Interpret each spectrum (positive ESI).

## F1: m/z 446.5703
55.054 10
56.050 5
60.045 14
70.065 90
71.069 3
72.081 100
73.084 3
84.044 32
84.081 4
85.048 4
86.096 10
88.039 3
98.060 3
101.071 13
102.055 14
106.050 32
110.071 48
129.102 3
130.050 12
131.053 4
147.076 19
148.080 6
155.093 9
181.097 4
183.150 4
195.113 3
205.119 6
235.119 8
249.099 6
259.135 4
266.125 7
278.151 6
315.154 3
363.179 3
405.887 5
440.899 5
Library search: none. No formula scored well. Fragments with one fitting formula: 155.093 C6H11N4O+, 147.076 C5H11N2O3+, 130.050 C5H8NO3+, 110.071 C5H8N3+, 106.050 C3H8NO3+, 102.055 C4H8NO2+, 101.071 C4H9N2O+, 86.096 C5H12N+, 84.044 C4H6NO+, 72.081 C4H10N+, 70.065 C4H8N+, 60.045 C2H6NO+, 55.054 C4H7+. Often a marker: 110.071 (histidine immonium), 84.044 (glutamate or glutamine fragment), 70.065 (proline immonium); isomers are possible. It comes off at 3.5 min.

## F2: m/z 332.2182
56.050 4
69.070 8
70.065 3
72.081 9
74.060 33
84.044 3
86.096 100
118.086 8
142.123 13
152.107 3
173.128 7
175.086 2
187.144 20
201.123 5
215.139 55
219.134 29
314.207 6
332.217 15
[M+H]+ of C15H29N3O5; a weak lead is Ile-Thr-Val, CCC(C)C(N)C(=O)NC(C(=O)NC(C(=O)O)C(C)C)C(C)O or something close to it. It comes off at 3.7 min.
Ranked candidates for C15H29N3O5 [M+H]+: 0.41 Ile-Thr-Val, CCC(C)C(N)C(=O)NC(C(=O)NC(C(=O)O)C(C)C)C(C)O | 0.07 Leu-Thr-Val, CC(C)CC(N)C(=O)NC(C(=O)NC(C(=O)O)C(C)C)C(C)O | 0.52 something else
Peak assignments: 56.050 C3H6N+ | 69.070 C5H9+ | 72.081 C4H10N+ | 74.060 C3H8NO+ | 86.096 C5H12N+ | 118.086 C5H12NO2+ | 142.123 C8H16NO+ (loss of C7H14N2O4) | 173.128 C8H17N2O2+ (loss of C7H13NO3) | 187.144 C9H19N2O2+ (loss of C6H11NO3) | 201.123 C9H17N2O3+ (loss of C6H13NO2) | 215.139 C10H19N2O3+ (loss of C5H11NO2) | 219.134 C9H19N2O4+ (loss of C6H11NO) | 314.207 C15H28N3O4+ (loss of H2O) | 332.217 C15H30N3O5+ precursor

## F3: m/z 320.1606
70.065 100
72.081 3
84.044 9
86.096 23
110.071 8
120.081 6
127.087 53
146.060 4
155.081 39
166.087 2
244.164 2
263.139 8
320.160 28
[M+H]+ of C16H21N3O4; a weak lead is Gly-Phe-Pro, NCC(=O)NC(Cc1ccccc1)C(=O)N1CCCC1C(=O)O or something close to it. It comes off at 3.7 min.
Ranked candidates for C16H21N3O4 [M+H]+: 0.34 Gly-Phe-Pro, NCC(=O)NC(Cc1ccccc1)C(=O)N1CCCC1C(=O)O | 0.15 Gly-Pro-Phe, NCC(=O)N1CCCC1C(=O)NC(Cc1ccccc1)C(=O)O | 0.51 something else
Peak assignments: 70.065 C4H8N+ | 84.044 C4H6NO+ | 86.096 C5H12N+ | 110.071 C5H8N3+ | 120.081 C8H10N+ | 127.087 C6H11N2O+ (loss of C10H11NO3) | 155.081 C7H11N2O2+ (loss of C9H11NO2) | 263.139 C14H19N2O3+ (loss of C2H3NO) | 320.160 C16H22N3O4+ precursor

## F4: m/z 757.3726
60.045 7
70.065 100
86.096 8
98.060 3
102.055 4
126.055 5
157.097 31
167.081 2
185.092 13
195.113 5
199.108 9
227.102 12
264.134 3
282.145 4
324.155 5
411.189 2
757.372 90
Ion formula probably C32H53N8O13+. It comes off at 3.6 min.
Peak assignments: 60.045 C2H6NO+ | 70.065 C4H8N+ | 86.096 C5H12N+ | 126.055 C6H8NO2+ | 157.097 C7H13N2O2+ | 185.092 C8H13N2O3+ | 195.113 C10H15N2O2+ | 199.108 C9H15N2O3+ | 227.102 C10H15N2O4+ | 324.155 C15H22N3O5+ | 757.372 C32H53N8O13+ precursor

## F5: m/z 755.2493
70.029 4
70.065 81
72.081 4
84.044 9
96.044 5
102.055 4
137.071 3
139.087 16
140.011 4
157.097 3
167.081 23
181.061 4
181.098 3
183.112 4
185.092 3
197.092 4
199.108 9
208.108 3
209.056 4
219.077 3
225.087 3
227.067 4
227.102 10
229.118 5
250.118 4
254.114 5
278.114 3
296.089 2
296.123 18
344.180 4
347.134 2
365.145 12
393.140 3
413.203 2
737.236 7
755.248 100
Ion formula probably C27H44N6O17P+. It comes off at 3.4 min.
Peak assignments: 70.029 C3H4NO+ | 70.065 C4H8N+ | 72.081 C4H10N+ | 84.044 C4H6NO+ | 96.044 C5H6NO+ | 102.055 C4H8NO2+ | 139.087 C7H11N2O+ | 140.011 C2H7NO4P+ | 181.061 C8H9N2O3+ | 199.108 C9H15N2O3+ | 250.118 C12H16N3O3+ | 254.114 C11H16N3O4+ | 278.114 C13H16N3O4+ | 296.123 C13H18N3O5+ | 755.248 C27H44N6O17P+ precursor

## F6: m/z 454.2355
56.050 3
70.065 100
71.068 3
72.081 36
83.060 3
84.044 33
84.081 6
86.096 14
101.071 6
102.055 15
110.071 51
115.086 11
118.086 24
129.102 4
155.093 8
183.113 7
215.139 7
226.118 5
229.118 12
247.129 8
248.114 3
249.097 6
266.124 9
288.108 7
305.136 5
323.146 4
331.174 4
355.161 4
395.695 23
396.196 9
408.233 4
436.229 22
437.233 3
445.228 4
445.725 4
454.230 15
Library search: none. No formula scored well. Fragments with one fitting formula: 155.093 C6H11N4O+, 118.086 C5H12NO2+, 115.086 C5H11N2O+, 110.071 C5H8N3+, 102.055 C4H8NO2+, 101.071 C4H9N2O+, 86.096 C5H12N+, 84.081 C5H10N+, 84.044 C4H6NO+, 72.081 C4H10N+, 70.065 C4H8N+. Often a marker: 110.071 (histidine immonium), 84.044 (glutamate or glutamine fragment), 70.065 (proline immonium); isomers are possible. It comes off at 3.6 min.

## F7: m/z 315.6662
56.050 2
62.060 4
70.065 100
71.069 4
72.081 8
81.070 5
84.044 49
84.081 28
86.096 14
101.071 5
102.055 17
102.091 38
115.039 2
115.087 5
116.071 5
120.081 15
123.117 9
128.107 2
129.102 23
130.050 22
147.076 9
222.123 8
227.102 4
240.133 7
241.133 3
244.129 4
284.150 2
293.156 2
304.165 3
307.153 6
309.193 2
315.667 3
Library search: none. No formula scored well. Fragments with one fitting formula: 102.091 C5H12NO+, 102.055 C4H8NO2+, 86.096 C5H12N+, 84.081 C5H10N+, 84.044 C4H6NO+, 72.081 C4H10N+, 70.065 C4H8N+. Often a marker: 84.081 (lysine or pipecolate immonium), 84.044 (glutamate or glutamine fragment), 70.065 (proline immonium); isomers are possible. It comes off at 3.6 min.

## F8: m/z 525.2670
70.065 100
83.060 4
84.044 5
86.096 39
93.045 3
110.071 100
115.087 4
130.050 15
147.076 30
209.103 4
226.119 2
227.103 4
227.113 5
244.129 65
Ion formula probably C23H37N6O8+. This ion alone may not settle the call. It comes off at 3.6 min.
Peak assignments: 70.065 C4H8N+ | 83.060 C4H7N2+ | 84.044 C4H6NO+ | 86.096 C5H12N+ | 110.071 C5H8N3+ | 130.050 C5H8NO3+ | 147.076 C5H11N2O3+ | 244.129 C10H18N3O4+

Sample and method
Organism: Pseudomonas aeruginosa
Acquired on: Q Exactive
Strain: isolate VVP8
Material: culture
Health: cystic fibrosis clinical isolate
Extract: methanol
Medium: Lysogeny Broth (LB)
Dataset: P aeruginosa specialized metabolome
Keywords: cystic fibrosis, pseudomonas
Accession: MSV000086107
